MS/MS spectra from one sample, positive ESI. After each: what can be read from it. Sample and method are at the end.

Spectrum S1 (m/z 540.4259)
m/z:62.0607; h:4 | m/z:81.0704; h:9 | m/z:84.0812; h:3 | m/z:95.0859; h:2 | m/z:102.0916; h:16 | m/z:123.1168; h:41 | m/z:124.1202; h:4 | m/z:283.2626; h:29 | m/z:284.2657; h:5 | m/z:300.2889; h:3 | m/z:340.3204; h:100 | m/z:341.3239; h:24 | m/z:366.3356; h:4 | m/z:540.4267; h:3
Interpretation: C31H58NO6+; most likely C31H57NO6 as [M+H]+. No structure assigned. Class: Fatty Acyls. Confidence 0.81. tR 52.0 min.
Annotated peaks: 62.0607 C2H8NO+ | 81.0704 C6H9+ | 102.0916 C5H12NO+ | 123.1168 C9H15+ | 283.2626 C18H35O2+ | 340.3204 C21H42NO2+ | 540.4267 precursor
Possible structures for C31H57NO6 [M+H]+ (probability): CCCCCCCCCCCCCCCC(=O)OCCN1C(C)(C)CC(OC(=O)CCC(=O)O)CC1(C)C (in silico), p=0.23 | something else, p=0.77

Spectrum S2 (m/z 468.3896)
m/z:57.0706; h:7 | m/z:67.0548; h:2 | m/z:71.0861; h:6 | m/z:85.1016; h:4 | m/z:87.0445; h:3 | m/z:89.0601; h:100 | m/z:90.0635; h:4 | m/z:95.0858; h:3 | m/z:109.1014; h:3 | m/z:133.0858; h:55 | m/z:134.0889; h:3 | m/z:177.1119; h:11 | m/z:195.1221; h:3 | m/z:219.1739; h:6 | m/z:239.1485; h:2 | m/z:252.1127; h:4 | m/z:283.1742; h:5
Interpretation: C24H54NO7+; most likely C24H50O7 as [M+NH4]+. No structure assigned. Class: Organooxygen compounds. Confidence 0.77. tR 52.1 min.
Annotated peaks: 57.0706 C4H9+ | 71.0861 C5H11+ | 219.1739 C15H23O+
Possible structures for C24H50O7 [M+NH4]+ (probability): Hexaethylene glycol monododecyl ether, CCCCCCCCCCCCOCCOCCOCCOCCOCCOCCO, p=0.32 | something else, p=0.68

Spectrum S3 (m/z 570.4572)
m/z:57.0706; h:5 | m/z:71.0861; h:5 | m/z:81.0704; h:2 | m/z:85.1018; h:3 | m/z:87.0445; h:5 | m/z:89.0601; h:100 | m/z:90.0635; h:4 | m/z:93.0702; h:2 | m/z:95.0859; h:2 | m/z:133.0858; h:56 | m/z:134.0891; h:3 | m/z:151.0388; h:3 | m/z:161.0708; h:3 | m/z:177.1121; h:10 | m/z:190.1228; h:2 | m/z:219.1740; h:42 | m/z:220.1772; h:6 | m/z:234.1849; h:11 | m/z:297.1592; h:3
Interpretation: Tentative composition C29H64NO9+. This spectrum alone may not be enough to confirm it. Confidence 0.82. tR 52.1 min.
Annotated peaks: 57.0706 C4H9+ | 71.0861 C5H11+ | 87.0445 C4H7O2+ | 89.0601 C4H9O2+ | 133.0858 C6H13O3+ | 177.1121 C8H17O4+ | 219.1740 C15H23O+ | 234.1849 C15H24NO+
Possible structures for C29H60O9 [M+NH4]+ (probability): CCCCCCCCCCCCCOCCOCCOCCOCCOCCOCCOCCOCCO, p=0.15 | something else, p=0.85

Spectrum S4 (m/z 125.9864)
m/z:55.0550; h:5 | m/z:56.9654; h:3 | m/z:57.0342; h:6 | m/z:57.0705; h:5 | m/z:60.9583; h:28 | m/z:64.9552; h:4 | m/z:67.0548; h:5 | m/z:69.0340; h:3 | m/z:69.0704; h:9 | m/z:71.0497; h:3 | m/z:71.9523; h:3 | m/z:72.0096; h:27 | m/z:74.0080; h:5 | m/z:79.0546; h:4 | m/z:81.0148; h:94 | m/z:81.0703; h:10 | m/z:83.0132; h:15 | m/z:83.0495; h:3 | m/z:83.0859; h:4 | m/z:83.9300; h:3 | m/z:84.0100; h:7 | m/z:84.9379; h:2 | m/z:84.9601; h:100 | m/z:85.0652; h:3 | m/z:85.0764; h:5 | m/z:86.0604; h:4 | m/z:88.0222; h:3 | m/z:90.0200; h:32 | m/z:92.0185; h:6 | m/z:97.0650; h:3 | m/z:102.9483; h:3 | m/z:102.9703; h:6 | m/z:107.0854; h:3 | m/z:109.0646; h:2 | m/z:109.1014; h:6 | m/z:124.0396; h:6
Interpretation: Unknown. tR 52.1 min.

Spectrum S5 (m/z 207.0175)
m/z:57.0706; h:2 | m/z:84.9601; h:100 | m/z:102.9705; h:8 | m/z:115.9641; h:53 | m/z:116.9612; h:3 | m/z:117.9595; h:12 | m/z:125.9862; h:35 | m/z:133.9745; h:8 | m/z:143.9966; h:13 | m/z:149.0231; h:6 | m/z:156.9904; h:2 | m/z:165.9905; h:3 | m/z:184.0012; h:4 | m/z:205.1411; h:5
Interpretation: Likely inorganic or metal-containing ion. Confidence 0.80. tR 52.1 min.

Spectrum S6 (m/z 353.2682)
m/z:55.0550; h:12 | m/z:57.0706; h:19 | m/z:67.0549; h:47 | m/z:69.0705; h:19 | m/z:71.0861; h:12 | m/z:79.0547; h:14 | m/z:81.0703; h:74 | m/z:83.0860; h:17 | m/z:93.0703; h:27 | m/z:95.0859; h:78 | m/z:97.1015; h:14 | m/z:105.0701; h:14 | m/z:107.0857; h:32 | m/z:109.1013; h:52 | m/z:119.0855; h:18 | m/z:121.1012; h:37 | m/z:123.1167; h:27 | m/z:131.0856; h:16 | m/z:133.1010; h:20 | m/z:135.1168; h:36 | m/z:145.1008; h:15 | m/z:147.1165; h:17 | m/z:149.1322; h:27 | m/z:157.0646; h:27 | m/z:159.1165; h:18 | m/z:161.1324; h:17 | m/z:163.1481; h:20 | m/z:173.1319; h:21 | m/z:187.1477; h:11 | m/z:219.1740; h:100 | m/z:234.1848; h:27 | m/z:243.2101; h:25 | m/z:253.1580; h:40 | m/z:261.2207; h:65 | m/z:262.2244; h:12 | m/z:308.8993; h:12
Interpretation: A weak lead: MG 18:3, C21H36O4, [M+H]+. Confidence 0.60. tR 52.1 min.
Annotated peaks: 55.0550 C4H7+ | 57.0706 C4H9+ | 67.0549 C5H7+ | 69.0705 C5H9+ | 71.0861 C5H11+ | 79.0547 C6H7+ | 81.0703 C6H9+ | 83.0860 C6H11+ | 93.0703 C7H9+ | 95.0859 C7H11+ | 97.1015 C7H13+ | 105.0701 C8H9+ | 107.0857 C8H11+ | 109.1013 C8H13+ | 119.0855 C9H11+ | 121.1012 C9H13+ | 123.1167 C9H15+ | 131.0856 C10H11+ | 133.1010 C10H13+ | 135.1168 C10H15+ | 145.1008 C11H13+ | 147.1165 C11H15+ | 149.1322 C11H17+ | 157.0646 C11H9O+ (C10H28O3 lost) | 159.1165 C12H15+ (C9H22O4 lost) | 161.1324 C12H17+ (C9H20O4 lost) | 163.1481 C12H19+ (C9H18O4 lost) | 173.1319 C13H17+ (C8H20O4 lost) | 187.1477 C14H19+ (C7H18O4 lost) | 219.1740 C15H23O+ (C6H14O3 lost) | 243.2101 C18H27+ (C3H10O4 lost) | 261.2207 C18H29O+ (C3H8O3 lost)

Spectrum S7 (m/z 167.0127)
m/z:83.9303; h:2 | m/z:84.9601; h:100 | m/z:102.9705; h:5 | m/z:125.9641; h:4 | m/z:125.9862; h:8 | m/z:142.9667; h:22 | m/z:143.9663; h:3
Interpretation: Likely inorganic or metal-containing ion. Confidence 0.80. tR 52.1 min.

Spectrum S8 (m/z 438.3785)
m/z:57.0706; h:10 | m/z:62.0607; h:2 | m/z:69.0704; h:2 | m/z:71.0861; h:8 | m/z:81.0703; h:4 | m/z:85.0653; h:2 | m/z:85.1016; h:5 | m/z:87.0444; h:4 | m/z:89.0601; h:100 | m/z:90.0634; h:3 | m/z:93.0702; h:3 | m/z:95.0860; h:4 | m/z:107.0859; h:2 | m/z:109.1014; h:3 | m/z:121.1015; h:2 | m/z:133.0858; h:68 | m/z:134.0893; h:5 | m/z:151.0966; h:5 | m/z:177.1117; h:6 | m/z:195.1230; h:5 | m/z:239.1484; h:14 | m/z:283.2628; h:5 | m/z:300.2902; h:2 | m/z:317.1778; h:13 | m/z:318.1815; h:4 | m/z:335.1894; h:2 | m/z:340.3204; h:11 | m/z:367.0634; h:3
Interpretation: C23H52NO6+; most likely C23H48O6 as [M+NH4]+. No structure assigned. Class: Organooxygen compounds. Confidence 0.85. tR 52.1 min.
Annotated peaks: 57.0706 C4H9+ | 71.0861 C5H11+ | 85.1016 C6H13+ | 87.0444 C4H7O2+ | 151.0966 C6H15O4+ | 195.1230 C8H19O5+ | 239.1484 C10H23O6+ (C13H29N lost) | 340.3204 C21H42NO2+ (C2H10O4 lost)
Possible structures for C23H48O6 [M+NH4]+ (probability): 2-[2-[2-[2-(2-tridecoxyethoxy)ethoxy]ethoxy]ethoxy]ethanol, CCCCCCCCCCCCCOCCOCCOCCOCCOCCO, p=0.10 | CCCCCCCCCCCC(C)OCCOCCOCCOCCOCCO (in silico), p=0.07 | something else, p=0.83

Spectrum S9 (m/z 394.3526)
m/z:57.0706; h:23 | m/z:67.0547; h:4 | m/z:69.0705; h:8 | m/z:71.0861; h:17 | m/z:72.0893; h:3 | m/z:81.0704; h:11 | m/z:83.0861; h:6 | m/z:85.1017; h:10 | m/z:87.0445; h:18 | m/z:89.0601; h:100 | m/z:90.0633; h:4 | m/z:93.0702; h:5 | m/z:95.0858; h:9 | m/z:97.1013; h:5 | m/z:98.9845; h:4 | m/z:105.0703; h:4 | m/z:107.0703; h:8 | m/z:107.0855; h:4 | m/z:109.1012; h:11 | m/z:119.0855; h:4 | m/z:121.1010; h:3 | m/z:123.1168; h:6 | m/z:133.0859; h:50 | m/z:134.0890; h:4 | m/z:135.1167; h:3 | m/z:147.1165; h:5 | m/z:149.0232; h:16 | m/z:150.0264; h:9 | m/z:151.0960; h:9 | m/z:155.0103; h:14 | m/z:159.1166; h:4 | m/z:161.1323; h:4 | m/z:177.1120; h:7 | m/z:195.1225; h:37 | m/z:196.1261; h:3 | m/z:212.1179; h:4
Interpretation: Tentative composition C21H48NO5+. Another ion of the same compound would help confirm this. Confidence 0.86. tR 52.1 min.
Annotated peaks: 57.0706 C4H9+ | 67.0547 C5H7+ | 69.0705 C5H9+ | 71.0861 C5H11+ | 81.0704 C6H9+ | 83.0861 C6H11+ | 85.1017 C6H13+ | 87.0445 C4H7O2+ | 93.0702 C7H9+ | 95.0858 C7H11+ | 97.1013 C7H13+ | 107.0703 C4H11O3+ | 107.0855 C8H11+ | 109.1012 C8H13+ | 119.0855 C9H11+ | 123.1168 C9H15+ | 147.1165 C11H15+ | 151.0960 C6H15O4+ | 159.1166 C12H15+ | 161.1323 C12H17+ | 195.1225 C8H19O5+ (C13H29N lost)

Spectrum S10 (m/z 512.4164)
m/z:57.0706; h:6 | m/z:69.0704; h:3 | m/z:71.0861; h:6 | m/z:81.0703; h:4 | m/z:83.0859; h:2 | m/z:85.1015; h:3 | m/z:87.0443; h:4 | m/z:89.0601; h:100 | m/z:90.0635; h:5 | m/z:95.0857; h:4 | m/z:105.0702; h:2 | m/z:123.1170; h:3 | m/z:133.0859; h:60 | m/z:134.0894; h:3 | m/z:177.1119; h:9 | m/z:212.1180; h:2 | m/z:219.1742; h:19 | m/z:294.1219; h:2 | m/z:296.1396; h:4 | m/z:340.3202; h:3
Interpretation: Tentative composition C26H58NO8+. Confidence 0.68. tR 52.1 min.
Annotated peaks: 57.0706 C4H9+ | 71.0861 C5H11+ | 89.0601 C4H9O2+ | 133.0859 C6H13O3+ | 177.1119 C8H17O4+ | 219.1742 C15H23O+
Possible structures for C26H54O8 [M+NH4]+ (probability): Dodecylheptaglycol, CCCCCCCCCCCCOCCOCCOCCOCCOCCOCCOCCO, p=0.36 | something else, p=0.64

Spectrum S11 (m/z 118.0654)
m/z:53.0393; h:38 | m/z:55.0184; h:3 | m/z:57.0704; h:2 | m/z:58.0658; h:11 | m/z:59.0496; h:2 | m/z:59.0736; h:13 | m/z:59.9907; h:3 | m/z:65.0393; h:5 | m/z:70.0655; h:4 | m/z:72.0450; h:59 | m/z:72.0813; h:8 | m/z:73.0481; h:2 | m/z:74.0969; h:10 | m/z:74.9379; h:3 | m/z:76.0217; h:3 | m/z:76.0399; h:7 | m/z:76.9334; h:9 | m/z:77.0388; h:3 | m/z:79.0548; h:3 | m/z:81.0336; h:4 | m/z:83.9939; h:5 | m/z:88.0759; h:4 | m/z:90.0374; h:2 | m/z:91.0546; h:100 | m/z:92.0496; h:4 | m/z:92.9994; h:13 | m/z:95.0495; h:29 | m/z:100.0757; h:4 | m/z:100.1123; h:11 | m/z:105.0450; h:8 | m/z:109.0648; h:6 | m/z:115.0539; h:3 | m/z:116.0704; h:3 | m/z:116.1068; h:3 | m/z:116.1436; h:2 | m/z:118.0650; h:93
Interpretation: Ion formula C8H8N+; adduct and structure open. tR 52.1 min.

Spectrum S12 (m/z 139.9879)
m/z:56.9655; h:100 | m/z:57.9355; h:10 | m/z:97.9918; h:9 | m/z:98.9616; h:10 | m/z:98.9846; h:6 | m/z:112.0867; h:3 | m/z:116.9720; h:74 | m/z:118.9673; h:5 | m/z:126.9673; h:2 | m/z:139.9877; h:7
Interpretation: Likely inorganic or metal-containing ion. Confidence 0.80. tR 52.1 min.

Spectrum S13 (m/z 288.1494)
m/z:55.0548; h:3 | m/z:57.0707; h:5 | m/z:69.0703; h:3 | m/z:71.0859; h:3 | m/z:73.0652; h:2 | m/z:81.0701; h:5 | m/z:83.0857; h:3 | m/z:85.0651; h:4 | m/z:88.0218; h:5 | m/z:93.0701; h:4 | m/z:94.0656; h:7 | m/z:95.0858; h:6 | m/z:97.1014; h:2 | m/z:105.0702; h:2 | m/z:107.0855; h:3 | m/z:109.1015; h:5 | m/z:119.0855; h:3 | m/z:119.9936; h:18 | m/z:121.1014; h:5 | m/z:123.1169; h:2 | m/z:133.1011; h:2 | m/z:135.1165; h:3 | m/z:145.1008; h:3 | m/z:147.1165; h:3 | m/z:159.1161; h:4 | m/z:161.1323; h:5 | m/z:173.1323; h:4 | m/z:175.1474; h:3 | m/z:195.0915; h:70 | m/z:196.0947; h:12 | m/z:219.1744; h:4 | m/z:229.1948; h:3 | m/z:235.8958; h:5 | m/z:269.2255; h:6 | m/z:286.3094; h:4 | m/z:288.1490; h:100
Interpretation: Tentatively Triphenylguanidine, c1ccc(N=C(Nc2ccccc2)Nc2ccccc2)cc1 or a related isomer (C19H17N3, [M+H]+). Confidence 0.52. tR 52.1 min.
Annotated peaks: 57.0707 C4H9+ | 69.0703 C5H9+ | 71.0859 C5H11+ | 81.0701 C6H9+ | 83.0857 C6H11+ | 93.0701 C7H9+ (C12H9N3 lost) | 94.0656 C6H8N+ (C13H10N2 lost) | 95.0858 C7H11+ (C12H7N3 lost) | 107.0855 C8H11+ (C11H7N3 lost) | 119.0855 C9H11+ (C10H7N3 lost) | 121.1014 C9H13+ (C10H5N3 lost) | 145.1008 C11H13+ (C8H5N3 lost) | 195.0915 C13H11N2+ (C6H7N lost) | 288.1490 precursor
Possible structures for C19H17N3 [M+H]+ (probability): Triphenylguanidine, c1ccc(N=C(Nc2ccccc2)Nc2ccccc2)cc1, p=0.12 | C.I. Basic Red 9, N=C1C=CC(=C(c2ccc(N)cc2)c2ccc(N)cc2)C=C1, p=0.06 | something else, p=0.82

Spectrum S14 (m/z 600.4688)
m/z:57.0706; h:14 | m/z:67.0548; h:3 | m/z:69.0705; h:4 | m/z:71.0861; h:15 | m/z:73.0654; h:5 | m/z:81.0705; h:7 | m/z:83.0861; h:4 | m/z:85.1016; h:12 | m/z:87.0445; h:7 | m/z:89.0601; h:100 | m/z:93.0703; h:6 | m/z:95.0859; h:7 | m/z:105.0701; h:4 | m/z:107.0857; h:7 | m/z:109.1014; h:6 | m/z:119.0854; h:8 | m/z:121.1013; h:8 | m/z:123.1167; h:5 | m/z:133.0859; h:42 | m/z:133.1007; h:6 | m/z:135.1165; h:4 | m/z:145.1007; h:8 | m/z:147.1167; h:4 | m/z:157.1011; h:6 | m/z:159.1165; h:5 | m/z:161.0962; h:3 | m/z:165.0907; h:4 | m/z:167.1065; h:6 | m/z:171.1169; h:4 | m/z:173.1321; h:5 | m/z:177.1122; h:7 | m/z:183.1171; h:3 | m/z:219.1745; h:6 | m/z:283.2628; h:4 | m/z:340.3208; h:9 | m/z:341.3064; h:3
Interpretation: [M+NH4]+ of C30H62O10; probably Polidocanol, CCCCCCCCCCCCOCCOCCOCCOCCOCCOCCOCCOCCOCCO or a near isomer. Confidence 0.77. tR 52.1 min.
Annotated peaks: 57.0706 C4H9+ | 69.0705 C5H9+ | 71.0861 C5H11+ | 73.0654 C4H9O+ | 81.0705 C6H9+ | 85.1016 C6H13+ | 87.0445 C4H7O2+ | 89.0601 C4H9O2+ | 93.0703 C7H9+ | 95.0859 C7H11+ | 105.0701 C8H9+ | 107.0857 C8H11+ | 109.1014 C8H13+ | 119.0854 C9H11+ | 121.1013 C9H13+ | 123.1167 C9H15+ | 133.0859 C6H13O3+ | 133.1007 C10H13+ | 135.1165 C10H15+ | 145.1007 C11H13+ | 157.1011 C12H13+ | 159.1165 C12H15+ | 165.0907 C10H13O2+ | 167.1065 C10H15O2+ | 173.1321 C13H17+ | 177.1122 C8H17O4+ | 219.1745 C15H23O+
Possible structures for C30H62O10 [M+NH4]+ (probability): Polidocanol, CCCCCCCCCCCCOCCOCCOCCOCCOCCOCCOCCOCCOCCO, p=0.77 | CCCCCCCCCCCCC(O)COCCOCCOCCOCCOCCOCCOCCOCCO, p=0.06 | something else, p=0.17

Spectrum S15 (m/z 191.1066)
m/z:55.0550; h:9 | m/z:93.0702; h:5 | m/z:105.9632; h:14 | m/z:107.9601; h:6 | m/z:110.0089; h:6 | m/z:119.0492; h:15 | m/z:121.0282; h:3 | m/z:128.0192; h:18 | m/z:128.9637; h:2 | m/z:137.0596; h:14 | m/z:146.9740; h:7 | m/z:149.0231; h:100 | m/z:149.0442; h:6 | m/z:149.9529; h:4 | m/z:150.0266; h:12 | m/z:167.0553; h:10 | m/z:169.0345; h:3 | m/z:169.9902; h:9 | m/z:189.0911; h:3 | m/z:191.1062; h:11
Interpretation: Tentative composition C12H15O2+. This scan alone may not settle the call. Much of the strong signal is not assigned to this ion. tR 52.1 min.

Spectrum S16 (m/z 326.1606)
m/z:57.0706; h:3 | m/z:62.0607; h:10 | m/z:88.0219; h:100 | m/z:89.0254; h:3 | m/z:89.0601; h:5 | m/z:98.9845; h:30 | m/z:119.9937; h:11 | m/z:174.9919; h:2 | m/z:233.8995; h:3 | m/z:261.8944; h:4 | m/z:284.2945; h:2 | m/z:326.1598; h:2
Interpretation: Tentatively CN(C)C(=S)Sc1cc(C(C)(C)C)c(O)c(C(C)(C)C)c1 or a related isomer (C17H27NOS2, [M+H]+). Confidence 0.51. tR 52.1 min.
Annotated peaks: 62.0607 C2H8NO+ | 88.0219 C3H6NS+ | 119.9937 C3H6NS2+ | 326.1598 precursor
Possible structures for C17H27NOS2 [M+H]+ (probability): CN(C)C(=S)Sc1cc(C(C)(C)C)c(O)c(C(C)(C)C)c1, p=0.28 | something else, p=0.72

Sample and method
Species: Nelumbo nucifera
MS platform: Q Exactive
Study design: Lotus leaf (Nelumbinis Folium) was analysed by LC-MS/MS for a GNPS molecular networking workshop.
Run details: material: leaf; method: Q Exactive
Dataset: Workshop molecular network
Keywords: Lotus leaf (Nelumbinis Folium), GNPS
Accession: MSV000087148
